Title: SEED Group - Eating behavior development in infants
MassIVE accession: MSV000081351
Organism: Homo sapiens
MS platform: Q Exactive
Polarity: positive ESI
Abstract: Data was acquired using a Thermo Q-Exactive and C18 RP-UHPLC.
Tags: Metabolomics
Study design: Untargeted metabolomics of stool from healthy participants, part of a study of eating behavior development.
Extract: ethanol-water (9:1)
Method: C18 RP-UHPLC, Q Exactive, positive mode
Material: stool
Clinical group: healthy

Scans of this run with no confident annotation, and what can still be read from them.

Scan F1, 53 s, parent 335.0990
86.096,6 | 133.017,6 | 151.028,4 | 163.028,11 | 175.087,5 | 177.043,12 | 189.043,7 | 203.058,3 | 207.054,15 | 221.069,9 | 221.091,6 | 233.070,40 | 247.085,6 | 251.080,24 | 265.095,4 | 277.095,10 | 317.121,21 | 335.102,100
Reads as metal adduct ion.

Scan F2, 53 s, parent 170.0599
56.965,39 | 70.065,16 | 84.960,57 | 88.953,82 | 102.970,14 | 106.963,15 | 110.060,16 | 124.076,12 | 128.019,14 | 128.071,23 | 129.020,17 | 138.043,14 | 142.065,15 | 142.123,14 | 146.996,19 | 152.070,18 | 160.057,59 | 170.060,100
Tentative composition C11H8NO+. A better scan would help confirm this. Much of the strong signal is not assigned to this ion.

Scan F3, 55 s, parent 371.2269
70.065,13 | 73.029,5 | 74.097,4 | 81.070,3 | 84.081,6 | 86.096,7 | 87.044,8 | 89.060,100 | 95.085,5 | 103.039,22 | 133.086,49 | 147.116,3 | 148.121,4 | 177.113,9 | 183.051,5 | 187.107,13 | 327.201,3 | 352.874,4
Low-mass fragments fit 103.039 C4H7O3+, 95.085 C7H11+, 89.060 C4H9O2+, 87.044 C4H7O2+, 86.096 C5H12N+, 84.081 C5H10N+, 73.029 C3H5O2+, 70.065 C4H8N+. Commonly read as 89.060 (polyethylene glycol unit), though other structures fit.

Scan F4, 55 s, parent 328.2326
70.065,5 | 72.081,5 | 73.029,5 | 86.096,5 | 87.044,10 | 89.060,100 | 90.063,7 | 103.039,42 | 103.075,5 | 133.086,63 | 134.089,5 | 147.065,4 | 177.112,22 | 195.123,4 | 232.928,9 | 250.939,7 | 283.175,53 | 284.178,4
C14H34NO7+; most likely C14H30O7 as [M+NH4]+. No structure assigned. Class: Organooxygen compounds.
Candidates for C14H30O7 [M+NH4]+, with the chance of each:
0.38 CCOCCOCCOCCOCCOCCOCCO
0.04 CCC(O)COCCOCCOCCOCCOCCO
0.58 not listed
Peak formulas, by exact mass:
m/z 283.175 C12H27O7+ (C2H7N lost)
m/z 195.123 C8H19O5+
m/z 177.112 C8H17O4+
m/z 147.065 C6H11O4+
m/z 103.075 C5H11O2+
m/z 103.039 C4H7O3+
m/z 89.060 C4H9O2+
m/z 87.044 C4H7O2+
m/z 73.029 C3H5O2+

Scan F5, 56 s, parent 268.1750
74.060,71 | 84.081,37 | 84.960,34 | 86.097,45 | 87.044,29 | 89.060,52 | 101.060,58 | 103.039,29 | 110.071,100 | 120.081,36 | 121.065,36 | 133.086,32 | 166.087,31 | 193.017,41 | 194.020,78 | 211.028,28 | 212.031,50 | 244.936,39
Tentative composition C11H26NO6+. The call may need more than this one scan.
Peak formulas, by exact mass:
m/z 166.087 C9H12NO2+
m/z 121.065 C8H9O+
m/z 103.039 C4H7O3+
m/z 101.060 C5H9O2+
m/z 89.060 C4H9O2+
m/z 87.044 C4H7O2+

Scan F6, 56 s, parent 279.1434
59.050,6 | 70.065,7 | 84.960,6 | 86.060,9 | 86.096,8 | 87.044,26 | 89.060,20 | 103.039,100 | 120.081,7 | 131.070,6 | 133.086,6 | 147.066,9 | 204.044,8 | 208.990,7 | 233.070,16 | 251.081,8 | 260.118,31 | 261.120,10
Tentative composition C12H23O7+.
Candidates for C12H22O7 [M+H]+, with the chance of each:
0.36 1,4,7,10,13,16-hexaoxacyclooctadecan-2-one, O=C1COCCOCCOCCOCCOCCO1
0.03 C1=COCCOCCOOCCOCCOCCO1 (in silico)
0.61 not listed
Peak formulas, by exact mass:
m/z 147.066 C6H11O4+
m/z 131.070 C6H11O3+
m/z 103.039 C4H7O3+
m/z 89.060 C4H9O2+
m/z 87.044 C4H7O2+
m/z 59.050 C3H7O+

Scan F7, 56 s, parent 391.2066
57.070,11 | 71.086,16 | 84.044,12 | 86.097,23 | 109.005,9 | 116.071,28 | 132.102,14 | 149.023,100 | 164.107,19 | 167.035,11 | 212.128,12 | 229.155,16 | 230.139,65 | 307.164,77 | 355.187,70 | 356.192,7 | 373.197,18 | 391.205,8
C17H31N2O8+; most likely C17H30N2O8 as [M+H]+. No structure assigned. Class: Carboxylic acids and derivatives. A better scan would help confirm this.
Candidates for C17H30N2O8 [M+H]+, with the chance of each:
0.12 CC(C)CC(NCC(=O)C(O)C(O)C(O)CO)C(=O)N1CCCC1C(=O)O (in silico)
0.88 not listed
Peak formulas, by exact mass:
m/z 391.205 C17H31N2O8+ (precursor)
m/z 373.197 C17H29N2O7+ (H2O lost)
m/z 355.187 C17H27N2O6+ (2 H2O lost)
m/z 307.164 C16H23N2O4+ (CH8O4 lost)
m/z 230.139 C11H20NO4+
m/z 229.155 C11H21N2O3+
m/z 212.128 C11H18NO3+
m/z 167.035 C8H7O4+
m/z 164.107 C10H14NO+
m/z 149.023 C8H5O3+
m/z 132.102 C6H14NO2+
m/z 116.071 C5H10NO2+
m/z 86.097 C5H12N+
m/z 84.044 C4H6NO+
m/z 71.086 C5H11+
m/z 57.070 C4H9+

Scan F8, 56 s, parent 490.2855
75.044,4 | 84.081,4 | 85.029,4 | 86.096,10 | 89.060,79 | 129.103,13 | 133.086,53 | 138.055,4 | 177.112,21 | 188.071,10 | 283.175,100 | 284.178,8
Tentative composition C20H44NO12+. The call may need more than this one scan.
Peak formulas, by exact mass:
m/z 283.175 C12H27O7+
m/z 188.071 C11H10NO2+
m/z 177.112 C8H17O4+
m/z 89.060 C4H9O2+

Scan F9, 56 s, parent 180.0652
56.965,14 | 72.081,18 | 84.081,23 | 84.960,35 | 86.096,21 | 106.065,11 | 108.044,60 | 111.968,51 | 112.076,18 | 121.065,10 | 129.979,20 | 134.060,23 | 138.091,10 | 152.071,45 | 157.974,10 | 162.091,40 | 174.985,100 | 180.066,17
Tentative composition C9H10NO3+.

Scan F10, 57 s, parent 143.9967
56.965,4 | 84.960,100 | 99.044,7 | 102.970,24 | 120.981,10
Reads as inorganic or metal-containing ion. A better scan would help confirm this.

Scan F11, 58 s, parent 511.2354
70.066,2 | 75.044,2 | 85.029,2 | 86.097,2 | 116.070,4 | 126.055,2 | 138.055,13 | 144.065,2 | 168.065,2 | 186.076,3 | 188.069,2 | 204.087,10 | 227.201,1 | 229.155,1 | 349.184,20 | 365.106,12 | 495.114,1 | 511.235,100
Ion formula C20H40NaO13+; adduct and structure open. This ion alone may not settle the call.

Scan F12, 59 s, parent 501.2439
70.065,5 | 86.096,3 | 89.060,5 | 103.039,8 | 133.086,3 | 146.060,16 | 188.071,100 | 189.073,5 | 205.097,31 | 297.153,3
Low-mass fragments fit 103.039 C4H7O3+. Candidate ion formulas, none certain: C24H41N2O5S2+ (score 0.13, explains 97%).

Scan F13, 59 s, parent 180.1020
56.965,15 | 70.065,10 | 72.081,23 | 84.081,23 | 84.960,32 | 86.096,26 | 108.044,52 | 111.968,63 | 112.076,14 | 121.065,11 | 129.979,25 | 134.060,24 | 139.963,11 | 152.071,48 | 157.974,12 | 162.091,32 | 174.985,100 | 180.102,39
C10H14NO2+; most likely C10H13NO2 as [M+H]+. No structure assigned.

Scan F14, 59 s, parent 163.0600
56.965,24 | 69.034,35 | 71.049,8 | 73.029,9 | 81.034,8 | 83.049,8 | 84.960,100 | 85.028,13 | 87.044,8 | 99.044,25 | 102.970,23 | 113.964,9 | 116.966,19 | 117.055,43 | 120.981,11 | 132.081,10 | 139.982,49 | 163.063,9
Ion formula C6H11O5+; adduct and structure open. Much of the strong signal is not assigned to this ion.

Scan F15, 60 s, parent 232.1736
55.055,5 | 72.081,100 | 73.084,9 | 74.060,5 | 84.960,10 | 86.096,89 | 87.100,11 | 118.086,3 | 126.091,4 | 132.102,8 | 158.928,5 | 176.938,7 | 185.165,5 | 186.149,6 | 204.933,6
Tentatively ValylIsoleucine, CCC(C)C(NC(=O)C(N)C(C)C)C(=O)O or a related isomer (C11H22N2O3, [M+H]+). Class: Carboxylic acids and derivatives. What was isolated is the M+1 isotope of that ion.
